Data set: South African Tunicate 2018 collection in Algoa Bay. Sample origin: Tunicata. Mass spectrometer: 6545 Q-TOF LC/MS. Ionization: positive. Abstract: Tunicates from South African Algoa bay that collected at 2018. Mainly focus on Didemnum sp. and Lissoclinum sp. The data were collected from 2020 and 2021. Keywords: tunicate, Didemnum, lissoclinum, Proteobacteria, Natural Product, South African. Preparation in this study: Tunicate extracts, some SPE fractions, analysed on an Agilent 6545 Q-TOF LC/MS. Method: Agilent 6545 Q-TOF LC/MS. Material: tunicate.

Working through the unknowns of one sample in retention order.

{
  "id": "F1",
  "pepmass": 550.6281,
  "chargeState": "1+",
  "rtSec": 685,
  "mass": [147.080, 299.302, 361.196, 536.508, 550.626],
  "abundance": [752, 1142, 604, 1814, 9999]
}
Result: Best ion formula, uncertain: C38H80N+.

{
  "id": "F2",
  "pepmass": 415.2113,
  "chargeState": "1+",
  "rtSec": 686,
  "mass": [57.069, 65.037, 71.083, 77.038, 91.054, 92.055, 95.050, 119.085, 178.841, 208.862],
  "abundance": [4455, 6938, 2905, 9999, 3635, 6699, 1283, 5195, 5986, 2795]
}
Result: Best ion formula, uncertain: C24H31O6+.

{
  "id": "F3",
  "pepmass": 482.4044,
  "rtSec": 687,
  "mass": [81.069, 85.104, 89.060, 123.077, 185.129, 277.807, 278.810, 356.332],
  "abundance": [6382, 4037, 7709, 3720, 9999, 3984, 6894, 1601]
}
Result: Composition C25H56NO7+; not identified further. This scan alone may not settle the call.

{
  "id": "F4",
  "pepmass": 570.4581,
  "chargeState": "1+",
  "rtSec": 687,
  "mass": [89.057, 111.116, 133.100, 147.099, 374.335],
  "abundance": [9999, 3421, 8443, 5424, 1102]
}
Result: Best ion formula, uncertain: C29H64NO9+. This scan alone may not settle the call. Some main peaks are unassigned, so the spectrum may be mixed.

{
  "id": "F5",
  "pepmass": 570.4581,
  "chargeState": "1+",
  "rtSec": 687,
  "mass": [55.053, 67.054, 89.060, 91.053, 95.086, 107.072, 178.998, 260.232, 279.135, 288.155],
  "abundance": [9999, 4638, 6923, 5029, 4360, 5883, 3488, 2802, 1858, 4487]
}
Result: Best ion formula, uncertain: C29H64NO9+. This scan alone may not settle the call.
Peaks:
95.086 = C7H11+
91.053 = C7H7+
89.060 = C4H9O2+
67.054 = C5H7+

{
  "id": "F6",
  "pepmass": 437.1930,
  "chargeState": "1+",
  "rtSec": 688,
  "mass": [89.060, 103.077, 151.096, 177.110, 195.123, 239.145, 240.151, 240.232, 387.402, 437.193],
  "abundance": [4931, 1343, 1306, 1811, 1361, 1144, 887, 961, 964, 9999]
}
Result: Best ion formula, uncertain: C24H30NaO6+. This scan alone may not settle the call.
Peaks:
437.193 = C24H30NaO6+ precursor
240.151 = C17H20O+•
195.123 = C8H19O5+
151.096 = C6H15O4+

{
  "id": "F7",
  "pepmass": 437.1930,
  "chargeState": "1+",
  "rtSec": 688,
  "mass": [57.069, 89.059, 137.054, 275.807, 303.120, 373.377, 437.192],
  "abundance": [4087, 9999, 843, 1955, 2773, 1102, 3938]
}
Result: Best ion formula, uncertain: C24H30NaO6+. This scan alone may not settle the call.
Peaks:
437.192 = C24H30NaO6+ precursor
303.120 = C15H20NaO5+
57.069 = C4H9+

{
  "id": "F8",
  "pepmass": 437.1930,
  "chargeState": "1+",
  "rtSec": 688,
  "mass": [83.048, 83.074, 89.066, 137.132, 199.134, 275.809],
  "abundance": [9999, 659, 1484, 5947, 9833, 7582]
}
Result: Best ion formula, uncertain: C24H30NaO6+. This scan alone may not settle the call.

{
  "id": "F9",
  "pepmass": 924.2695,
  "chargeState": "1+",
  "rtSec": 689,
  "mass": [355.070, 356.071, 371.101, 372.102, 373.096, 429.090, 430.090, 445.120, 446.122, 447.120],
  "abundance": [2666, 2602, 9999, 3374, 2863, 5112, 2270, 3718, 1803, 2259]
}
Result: Likely siloxane background ion. This scan alone may not settle the call.

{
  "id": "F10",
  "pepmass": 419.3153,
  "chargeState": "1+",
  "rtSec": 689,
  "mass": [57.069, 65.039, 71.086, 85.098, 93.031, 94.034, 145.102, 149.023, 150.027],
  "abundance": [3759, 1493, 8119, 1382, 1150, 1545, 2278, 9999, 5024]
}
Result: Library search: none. No formula scored well. By mass alone: 145.102 C11H13+, 71.086 C5H11+, 65.039 C5H5+, 57.069 C4H9+.

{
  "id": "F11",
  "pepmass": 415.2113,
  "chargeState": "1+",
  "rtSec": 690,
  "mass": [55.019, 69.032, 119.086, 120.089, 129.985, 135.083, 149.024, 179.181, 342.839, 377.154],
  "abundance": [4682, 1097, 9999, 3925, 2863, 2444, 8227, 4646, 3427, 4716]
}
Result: Best ion formula, uncertain: C24H31O6+.

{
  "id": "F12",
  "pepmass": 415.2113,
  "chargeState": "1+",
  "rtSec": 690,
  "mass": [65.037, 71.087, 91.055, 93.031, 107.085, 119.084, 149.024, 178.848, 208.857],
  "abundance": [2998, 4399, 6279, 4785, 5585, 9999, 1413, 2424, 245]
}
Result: Composition C24H31O6+; not identified further.

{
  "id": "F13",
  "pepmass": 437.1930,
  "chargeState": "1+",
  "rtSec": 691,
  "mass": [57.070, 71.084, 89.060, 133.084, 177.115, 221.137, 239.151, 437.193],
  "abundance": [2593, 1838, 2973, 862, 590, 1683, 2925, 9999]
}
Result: Best ion formula, uncertain: C24H30NaO6+. This scan alone may not settle the call.

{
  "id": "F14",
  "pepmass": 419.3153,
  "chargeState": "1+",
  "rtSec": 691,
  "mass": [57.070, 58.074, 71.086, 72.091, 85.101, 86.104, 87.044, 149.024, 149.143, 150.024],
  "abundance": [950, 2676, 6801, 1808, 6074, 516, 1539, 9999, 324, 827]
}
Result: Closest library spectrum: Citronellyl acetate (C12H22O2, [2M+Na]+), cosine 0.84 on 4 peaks; too weak to name it. Candidate ion formulas, none certain: C26H43O4+ (score 0.81, explains 65%). The first would be C26H42O4 as [M+H]+. If C26H43O4+: main product ions: 149.024 C8H5O3+, 87.044 C4H7O2+, 85.101 C6H13+, 71.086 C5H11+, 57.070 C4H9+.

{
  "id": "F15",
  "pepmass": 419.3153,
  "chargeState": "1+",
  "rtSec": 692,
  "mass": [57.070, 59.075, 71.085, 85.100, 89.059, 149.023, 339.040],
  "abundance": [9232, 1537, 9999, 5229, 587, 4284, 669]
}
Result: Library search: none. No formula scored well. By mass alone: 89.059 C4H9O2+, 71.085 C5H11+, 57.070 C4H9+.

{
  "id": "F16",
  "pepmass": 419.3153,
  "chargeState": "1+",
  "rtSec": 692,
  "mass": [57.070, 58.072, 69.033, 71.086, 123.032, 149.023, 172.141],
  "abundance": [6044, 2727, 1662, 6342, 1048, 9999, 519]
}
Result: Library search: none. Candidate ion formulas, none certain: C26H43O4+ (score 0.85, explains 74%). The first would be C26H42O4 as [M+H]+. If C26H43O4+: assigned ions: 149.023 C8H5O3+, 71.086 C5H11+, 69.033 C4H5O+, 57.070 C4H9+.

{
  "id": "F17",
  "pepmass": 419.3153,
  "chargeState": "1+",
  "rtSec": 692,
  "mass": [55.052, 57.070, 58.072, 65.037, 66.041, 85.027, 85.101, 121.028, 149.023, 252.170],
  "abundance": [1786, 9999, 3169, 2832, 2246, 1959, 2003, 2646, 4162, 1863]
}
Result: Likely formula C26H42O4 ([M+H]+, ion C26H43O4+). This scan alone may not settle the call.
Structure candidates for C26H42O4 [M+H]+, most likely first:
Diisononyl phthalate, CC(C)CCCCCCOC(=O)c1ccccc1C(=O)OCCCCCCC(C)C: 30%
Bis(3,5,5-trimethylhexyl) phthalate, CC(CCOC(=O)c1ccccc1C(=O)OCCC(C)CC(C)(C)C)CC(C)(C)C: 6%
Octyl decyl phthalate, CCCCCCCCCCOC(=O)c1ccccc1C(=O)OCCCCCCCC: 5%
Dinonyl phthalate, CCCCCCCCCOC(=O)c1ccccc1C(=O)OCCCCCCCCC: 3%
CC(C)CCCCCCCOC(=O)c1ccccc1C(=O)OCCCCCC(C)C: 3%
none of these: 53%
Peaks:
149.023 = C8H5O3+
121.028 = C7H5O2+
85.101 = C6H13+
57.070 = C4H9+

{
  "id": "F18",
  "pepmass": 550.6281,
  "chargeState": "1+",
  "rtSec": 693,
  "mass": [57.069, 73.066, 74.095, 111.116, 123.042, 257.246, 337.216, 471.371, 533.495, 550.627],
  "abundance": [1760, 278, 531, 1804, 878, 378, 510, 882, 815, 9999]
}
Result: Best ion formula, uncertain: C38H80N+.

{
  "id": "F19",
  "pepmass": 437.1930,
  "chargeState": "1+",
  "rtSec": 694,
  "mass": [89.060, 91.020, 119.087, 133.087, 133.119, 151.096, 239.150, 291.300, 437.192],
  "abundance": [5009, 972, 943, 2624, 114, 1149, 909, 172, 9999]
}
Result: Best ion formula, uncertain: C24H30NaO6+. This scan alone may not settle the call.
Peaks:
437.192 = C24H30NaO6+ precursor
239.150 = C10H23O6+
151.096 = C6H15O4+

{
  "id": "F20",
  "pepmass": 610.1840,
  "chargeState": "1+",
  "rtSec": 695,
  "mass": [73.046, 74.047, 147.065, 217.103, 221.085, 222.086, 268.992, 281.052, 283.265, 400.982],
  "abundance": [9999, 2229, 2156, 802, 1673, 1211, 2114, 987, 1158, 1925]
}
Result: Likely siloxane background ion.

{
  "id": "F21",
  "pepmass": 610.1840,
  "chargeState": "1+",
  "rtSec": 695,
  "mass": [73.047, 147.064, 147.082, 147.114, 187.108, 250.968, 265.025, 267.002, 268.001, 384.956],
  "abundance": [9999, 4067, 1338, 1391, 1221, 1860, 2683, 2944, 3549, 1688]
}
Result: Likely siloxane background ion.

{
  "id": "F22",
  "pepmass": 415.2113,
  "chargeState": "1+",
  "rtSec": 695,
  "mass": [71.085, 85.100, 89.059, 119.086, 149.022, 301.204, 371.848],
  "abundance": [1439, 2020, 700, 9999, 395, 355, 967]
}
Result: Composition C24H31O6+; not identified further. This scan alone may not settle the call.
Peaks:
119.086 = C9H11+
85.100 = C6H13+
71.085 = C5H11+

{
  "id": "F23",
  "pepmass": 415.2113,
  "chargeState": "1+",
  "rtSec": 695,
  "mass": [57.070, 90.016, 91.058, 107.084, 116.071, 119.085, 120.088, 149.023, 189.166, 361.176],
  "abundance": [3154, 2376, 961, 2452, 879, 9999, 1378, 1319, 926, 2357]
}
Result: Best ion formula, uncertain: C24H31O6+.
Structure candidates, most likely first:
Gelomulide O, CC(=O)OC1CC(OC(C)=O)C2(C)C(CCC34OC3C3=C(C)C(=O)OC3CC42)C1(C)C as [M+H-H2O]+: 16%
CCc1ccc(C2OC3COC(c4ccc(CC)cc4)OC3C(C(O)CO)O2)cc1 as [M+H]+: 5%
none of these: 79%
Peaks:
149.023 = C8H5O3+
119.085 = C9H11+
57.070 = C4H9+

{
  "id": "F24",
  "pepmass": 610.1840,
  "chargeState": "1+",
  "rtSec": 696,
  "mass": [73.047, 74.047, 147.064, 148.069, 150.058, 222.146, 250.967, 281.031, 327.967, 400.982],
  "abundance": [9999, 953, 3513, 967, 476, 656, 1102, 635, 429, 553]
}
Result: Likely siloxane background ion.

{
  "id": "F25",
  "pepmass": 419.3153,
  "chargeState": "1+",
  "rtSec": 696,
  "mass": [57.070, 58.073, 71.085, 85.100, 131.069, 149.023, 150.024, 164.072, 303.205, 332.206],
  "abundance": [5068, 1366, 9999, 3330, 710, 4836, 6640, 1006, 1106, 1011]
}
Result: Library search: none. No formula scored well. By mass alone: 85.100 C6H13+, 71.085 C5H11+, 57.070 C4H9+.

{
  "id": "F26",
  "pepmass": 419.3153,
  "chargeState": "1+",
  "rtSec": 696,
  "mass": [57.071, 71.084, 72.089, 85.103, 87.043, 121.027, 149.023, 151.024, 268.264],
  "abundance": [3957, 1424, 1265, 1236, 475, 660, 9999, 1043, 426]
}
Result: Likely formula C26H42O4 ([M+H]+, ion C26H43O4+). This scan alone may not settle the call.
Structure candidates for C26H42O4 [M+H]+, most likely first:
Diisononyl phthalate, CC(C)CCCCCCOC(=O)c1ccccc1C(=O)OCCCCCCC(C)C: 24%
Maxacalcitol, C=C1C(=CC=C2CCCC3(C)C2CCC3C(C)OCCC(C)(C)O)CC(O)CC1O: 5%
Octyl decyl phthalate, CCCCCCCCCCOC(=O)c1ccccc1C(=O)OCCCCCCCC: 4%
CC(C)CCCCCCCCOC(=O)c1ccccc1C(=O)OCCCCC(C)C: 4%
CC(C)CCCCCCCOC(=O)c1ccccc1C(=O)OCCCCCC(C)C: 3%
none of these: 60%
Peaks:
149.023 = C8H5O3+
121.027 = C7H5O2+
87.043 = C4H7O2+
57.071 = C4H9+

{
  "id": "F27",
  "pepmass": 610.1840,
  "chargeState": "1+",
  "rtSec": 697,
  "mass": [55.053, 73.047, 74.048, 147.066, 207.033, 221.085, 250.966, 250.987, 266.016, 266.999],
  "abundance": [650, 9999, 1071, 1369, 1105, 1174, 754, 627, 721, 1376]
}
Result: Likely siloxane background ion.

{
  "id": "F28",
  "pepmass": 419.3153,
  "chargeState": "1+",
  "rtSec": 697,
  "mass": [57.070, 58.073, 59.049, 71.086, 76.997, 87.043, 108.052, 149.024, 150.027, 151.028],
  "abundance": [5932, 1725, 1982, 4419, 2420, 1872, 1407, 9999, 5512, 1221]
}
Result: Composition C26H43O4+; not identified further. This scan alone may not settle the call.

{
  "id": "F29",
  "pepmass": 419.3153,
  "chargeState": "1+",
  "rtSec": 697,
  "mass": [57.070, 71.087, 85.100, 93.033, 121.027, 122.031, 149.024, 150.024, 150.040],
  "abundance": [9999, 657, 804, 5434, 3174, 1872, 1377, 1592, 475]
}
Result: Likely formula C26H42O4 ([M+H]+, ion C26H43O4+). This scan alone may not settle the call.
Structure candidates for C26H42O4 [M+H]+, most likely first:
Maxacalcitol, C=C1C(=CC=C2CCCC3(C)C2CCC3C(C)OCCC(C)(C)O)CC(O)CC1O: 29%
Diisononyl phthalate, CC(C)CCCCCCOC(=O)c1ccccc1C(=O)OCCCCCCC(C)C: 6%
none of these: 65%
Peaks:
149.024 = C8H5O3+
93.033 = C6H5O+
85.100 = C6H13+
57.070 = C4H9+

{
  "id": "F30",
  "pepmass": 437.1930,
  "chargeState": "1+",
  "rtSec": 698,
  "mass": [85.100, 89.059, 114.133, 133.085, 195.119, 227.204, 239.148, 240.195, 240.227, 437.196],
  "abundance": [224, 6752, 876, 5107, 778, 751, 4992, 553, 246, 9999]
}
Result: Best ion formula, uncertain: C24H30NaO6+. This scan alone may not settle the call.
Structure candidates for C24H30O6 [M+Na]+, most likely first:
CCc1ccc(C2OC3COC(c4ccc(CC)cc4)OC3C(C(O)CO)O2)cc1: 4%
Eplerenone, COC(=O)C1CC2=CC(=O)CCC2(C)C23OC2CC2(C)C(CCC24CCC(=O)O4)C13: 3%
Dimethyldibenzylidene sorbitol, Cc1ccc(C2OC3COC(c4ccc(C)c(C)c4)OC3C(C(O)CO)O2)cc1C: 3%
none of these: 90%
Peaks:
437.196 = C24H30NaO6+ precursor
239.148 = C10H23O6+
